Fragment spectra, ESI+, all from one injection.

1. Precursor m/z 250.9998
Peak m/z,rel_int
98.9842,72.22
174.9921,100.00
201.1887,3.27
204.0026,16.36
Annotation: Tentative composition C6H14Cl2O4P+. Confidence 0.52. Elutes at 4.0 min.
Structure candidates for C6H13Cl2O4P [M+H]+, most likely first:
  Bis-(1-chloro-2-propyl) phosphate, CC(CCl)OP(=O)(O)OC(C)CCl, p=0.43
  something else, p=0.57

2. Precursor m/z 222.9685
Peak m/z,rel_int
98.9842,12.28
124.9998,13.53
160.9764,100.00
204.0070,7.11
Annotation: Tentative composition C4H10Cl2O4P+. May be an in-source fragment. Confidence 0.71. Elutes at 4.4 min.

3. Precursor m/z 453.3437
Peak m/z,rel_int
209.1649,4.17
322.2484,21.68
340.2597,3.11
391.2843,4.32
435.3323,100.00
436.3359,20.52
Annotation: Precursor loses H2O to 435.3323. [M+H]+ of C24H44N4O4; best candidate, uncertain: O=C1CCCCCNC(=O)CCCCCNC(=O)CCCCCNC(=O)CCCCCN1. Confidence 0.64. Elutes at 6.5 min.
Structure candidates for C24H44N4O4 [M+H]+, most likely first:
  O=C1CCCCCNC(=O)CCCCCNC(=O)CCCCCNC(=O)CCCCCN1, p=0.64
  something else, p=0.36

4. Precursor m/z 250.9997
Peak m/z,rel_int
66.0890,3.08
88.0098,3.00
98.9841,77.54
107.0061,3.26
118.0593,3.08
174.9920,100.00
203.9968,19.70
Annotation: Tentative composition C6H14Cl2O4P+. Confidence 0.52. Elutes at 11.8 min.
Structure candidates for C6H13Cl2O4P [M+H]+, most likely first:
  Bis-(1-chloro-2-propyl) phosphate, CC(CCl)OP(=O)(O)OC(C)CCl, p=0.43
  something else, p=0.57

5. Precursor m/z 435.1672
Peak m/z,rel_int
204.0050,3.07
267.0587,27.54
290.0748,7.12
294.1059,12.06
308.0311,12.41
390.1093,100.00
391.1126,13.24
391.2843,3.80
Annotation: Precursor loses C2H7N to 390.1093. Candidate ion formulas, none certain: C18H28N4NaO5S+ 0.10. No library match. Elutes at 13.4 min.

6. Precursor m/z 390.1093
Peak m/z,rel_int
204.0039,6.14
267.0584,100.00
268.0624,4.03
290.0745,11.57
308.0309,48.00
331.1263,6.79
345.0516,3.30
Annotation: Candidate ion formulas, none certain: C16H21N3NaO5S+ 0.15. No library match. Elutes at 13.4 min.

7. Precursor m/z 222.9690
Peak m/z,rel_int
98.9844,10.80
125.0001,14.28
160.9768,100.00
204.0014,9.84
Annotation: Tentative composition C4H10Cl2O4P+. May be an in-source fragment. Elutes at 13.6 min.

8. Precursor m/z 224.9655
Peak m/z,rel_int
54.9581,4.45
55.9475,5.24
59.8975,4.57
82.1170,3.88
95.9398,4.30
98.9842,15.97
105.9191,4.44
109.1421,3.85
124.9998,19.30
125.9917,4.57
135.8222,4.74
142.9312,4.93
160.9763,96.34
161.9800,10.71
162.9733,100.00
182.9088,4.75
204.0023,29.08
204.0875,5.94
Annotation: Likely inorganic or metal-containing ion. Confidence 0.80. Elutes at 14.2 min.

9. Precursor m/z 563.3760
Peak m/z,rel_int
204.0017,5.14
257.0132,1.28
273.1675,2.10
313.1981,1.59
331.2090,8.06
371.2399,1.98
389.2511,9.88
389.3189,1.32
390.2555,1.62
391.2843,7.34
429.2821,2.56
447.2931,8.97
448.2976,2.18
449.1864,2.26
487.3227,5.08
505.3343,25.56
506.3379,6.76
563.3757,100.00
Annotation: [M+Na]+ of C27H56O10; a weak lead is PPG (9), CC(O)COC(C)COC(C)COC(C)COC(C)COC(C)COC(C)COC(C)COC(C)CO or something close to it. Confidence 0.59. Elutes at 15.8 min.
Structure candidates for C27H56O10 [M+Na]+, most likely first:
  PPG (9), CC(O)COC(C)COC(C)COC(C)COC(C)COC(C)COC(C)COC(C)COC(C)CO, p=0.47
  something else, p=0.53

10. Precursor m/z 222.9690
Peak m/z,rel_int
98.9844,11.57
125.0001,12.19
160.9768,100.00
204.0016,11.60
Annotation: The ion is C4H10Cl2O4P+. May be an in-source fragment. Elutes at 16.2 min.

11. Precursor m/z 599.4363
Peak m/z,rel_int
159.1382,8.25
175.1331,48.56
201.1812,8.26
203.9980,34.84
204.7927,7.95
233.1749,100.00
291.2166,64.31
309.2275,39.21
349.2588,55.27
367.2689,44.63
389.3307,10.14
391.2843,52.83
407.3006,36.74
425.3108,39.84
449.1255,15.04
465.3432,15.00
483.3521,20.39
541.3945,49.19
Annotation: [M+H]+ of C30H62O11; best candidate, uncertain: PPG (10), CC(O)COC(C)COC(C)COC(C)COC(C)COC(C)COC(C)COC(C)COC(C)COC(C)CO. Confidence 0.67. Elutes at 17.2 min.
Structure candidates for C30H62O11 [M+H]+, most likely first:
  PPG (10), CC(O)COC(C)COC(C)COC(C)COC(C)COC(C)COC(C)COC(C)COC(C)COC(C)CO, p=0.67
  something else, p=0.33

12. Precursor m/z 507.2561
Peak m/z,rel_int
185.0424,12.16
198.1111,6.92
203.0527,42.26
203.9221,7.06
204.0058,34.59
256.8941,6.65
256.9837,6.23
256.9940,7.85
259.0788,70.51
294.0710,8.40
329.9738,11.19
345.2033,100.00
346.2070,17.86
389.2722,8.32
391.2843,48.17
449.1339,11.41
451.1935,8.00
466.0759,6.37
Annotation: Precursor loses C6H10O5 to 345.2033. Ion C25H40NaO9+, likely [M+Na]+ of C25H40O9; structure open. Confidence 0.76. Elutes at 18.1 min.

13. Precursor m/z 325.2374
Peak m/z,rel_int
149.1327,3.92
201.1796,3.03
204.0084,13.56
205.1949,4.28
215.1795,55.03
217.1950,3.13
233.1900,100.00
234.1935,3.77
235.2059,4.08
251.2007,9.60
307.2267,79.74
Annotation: Precursor loses H2O to 307.2267. Ion C19H33O4+, likely [M+H]+ of C19H32O4; structure open. Likely class: Glycerolipids. Confidence 0.81. Elutes at 19.1 min.

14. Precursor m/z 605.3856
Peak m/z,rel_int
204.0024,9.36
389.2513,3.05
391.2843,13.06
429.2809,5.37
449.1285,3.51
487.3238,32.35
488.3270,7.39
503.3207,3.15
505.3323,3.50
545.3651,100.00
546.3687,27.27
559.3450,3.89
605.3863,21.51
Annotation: Precursor loses C2H4O2 to 545.3651. Tentative composition C29H58NaO11+. Confidence 0.50. Elutes at 19.7 min.
Structure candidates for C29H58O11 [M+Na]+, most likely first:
  CC(=O)OC(C)COC(C)COC(C)COC(C)COC(C)COC(C)COC(C)COC(C)COC(C)CO (in silico), p=0.14
  something else, p=0.86

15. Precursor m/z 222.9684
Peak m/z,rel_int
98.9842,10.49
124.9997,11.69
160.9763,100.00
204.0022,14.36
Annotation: Tentative composition C4H10Cl2O4P+. May be an in-source fragment. Confidence 0.71. Elutes at 20.1 min.

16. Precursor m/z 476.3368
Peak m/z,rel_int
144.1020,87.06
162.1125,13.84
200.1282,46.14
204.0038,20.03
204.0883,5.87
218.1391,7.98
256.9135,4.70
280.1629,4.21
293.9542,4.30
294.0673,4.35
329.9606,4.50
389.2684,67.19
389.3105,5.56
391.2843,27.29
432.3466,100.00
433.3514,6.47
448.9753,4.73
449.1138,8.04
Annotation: Precursor loses CO2 to 432.3466. Candidate ion formulas, none certain: C28H46NO5+ 0.71. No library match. Elutes at 20.3 min.

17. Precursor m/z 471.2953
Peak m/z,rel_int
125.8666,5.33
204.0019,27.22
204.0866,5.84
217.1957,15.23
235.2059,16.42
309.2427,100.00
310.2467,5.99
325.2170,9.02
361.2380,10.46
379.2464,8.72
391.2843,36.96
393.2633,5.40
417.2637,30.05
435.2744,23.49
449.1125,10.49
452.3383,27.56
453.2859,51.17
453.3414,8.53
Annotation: Precursor loses 2 H2O to 435.2744, 3 H2O to 417.2637, C6H10O5 to 309.2427. Ion C25H43O8+, likely [M+H]+ of C25H42O8; structure open. Confidence 0.79. Elutes at 20.6 min.

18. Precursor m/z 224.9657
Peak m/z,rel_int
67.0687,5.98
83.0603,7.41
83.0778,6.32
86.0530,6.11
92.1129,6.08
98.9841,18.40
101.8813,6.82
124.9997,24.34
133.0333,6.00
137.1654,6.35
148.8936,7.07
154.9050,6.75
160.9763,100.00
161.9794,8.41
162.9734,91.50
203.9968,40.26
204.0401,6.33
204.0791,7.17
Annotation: Likely inorganic or metal-containing ion. Confidence 0.80. Elutes at 20.9 min.

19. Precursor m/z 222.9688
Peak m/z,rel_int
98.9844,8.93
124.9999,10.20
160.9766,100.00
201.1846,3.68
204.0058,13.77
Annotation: The ion is C4H10Cl2O4P+. May be an in-source fragment. Elutes at 21.6 min.

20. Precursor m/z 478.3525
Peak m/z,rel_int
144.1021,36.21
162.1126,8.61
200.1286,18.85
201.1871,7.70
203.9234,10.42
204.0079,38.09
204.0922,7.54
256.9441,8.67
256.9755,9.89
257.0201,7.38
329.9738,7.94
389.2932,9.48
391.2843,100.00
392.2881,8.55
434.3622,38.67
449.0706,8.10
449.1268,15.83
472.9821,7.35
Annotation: Precursor loses CO2 to 434.3622. No confident formula. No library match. Elutes at 21.8 min.

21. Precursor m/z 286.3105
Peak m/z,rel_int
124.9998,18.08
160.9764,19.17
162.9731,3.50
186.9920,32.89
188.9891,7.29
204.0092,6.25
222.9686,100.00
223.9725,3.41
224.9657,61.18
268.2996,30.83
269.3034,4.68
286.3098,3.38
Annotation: Precursor loses H2O to 268.2996. Tentative composition C18H40NO+. Much of the strong signal is not assigned to this ion. Elutes at 23.7 min.

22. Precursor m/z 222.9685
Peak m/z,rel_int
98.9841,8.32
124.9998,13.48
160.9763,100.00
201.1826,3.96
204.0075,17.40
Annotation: Tentative composition C4H10Cl2O4P+. May be an in-source fragment. Confidence 0.71. Elutes at 23.9 min.

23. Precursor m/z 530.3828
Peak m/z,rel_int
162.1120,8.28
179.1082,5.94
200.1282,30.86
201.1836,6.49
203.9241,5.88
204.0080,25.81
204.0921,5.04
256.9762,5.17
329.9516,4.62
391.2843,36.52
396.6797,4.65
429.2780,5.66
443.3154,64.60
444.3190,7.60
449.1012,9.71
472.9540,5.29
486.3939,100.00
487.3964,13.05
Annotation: Precursor loses CO2 to 486.3939. Candidate ion formulas, none certain: C32H52NO5+ 0.21. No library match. Elutes at 24.0 min.

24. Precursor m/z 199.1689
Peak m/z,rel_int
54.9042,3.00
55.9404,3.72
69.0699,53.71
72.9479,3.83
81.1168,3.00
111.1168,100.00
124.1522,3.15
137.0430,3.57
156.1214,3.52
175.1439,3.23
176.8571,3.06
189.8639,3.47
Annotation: The ion is C12H23O2+. A better scan would help confirm this. Confidence 0.94. Elutes at 27.0 min.

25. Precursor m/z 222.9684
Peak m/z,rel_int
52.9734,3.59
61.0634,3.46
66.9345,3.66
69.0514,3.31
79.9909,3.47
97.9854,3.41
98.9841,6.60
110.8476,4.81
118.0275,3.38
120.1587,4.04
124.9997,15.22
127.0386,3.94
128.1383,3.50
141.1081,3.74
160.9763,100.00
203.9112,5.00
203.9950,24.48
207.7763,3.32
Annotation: [M+H]+ of C4H9Cl2O4P; a weak lead is Bis(2-chloroethyl) phosphate, O=P(O)(OCCCl)OCCCl or something close to it. A better scan would help confirm this. Confidence 0.62. Elutes at 28.8 min.
Structure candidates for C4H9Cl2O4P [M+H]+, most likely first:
  Bis(2-chloroethyl) phosphate, O=P(O)(OCCCl)OCCCl, p=0.27
  something else, p=0.73

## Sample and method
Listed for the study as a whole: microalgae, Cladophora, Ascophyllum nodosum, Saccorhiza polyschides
MS platform: LTQ Orbitrap
Extract: ethyl acetate
Material: microalgal culture extract
Strain: CCAP 233-1
Study: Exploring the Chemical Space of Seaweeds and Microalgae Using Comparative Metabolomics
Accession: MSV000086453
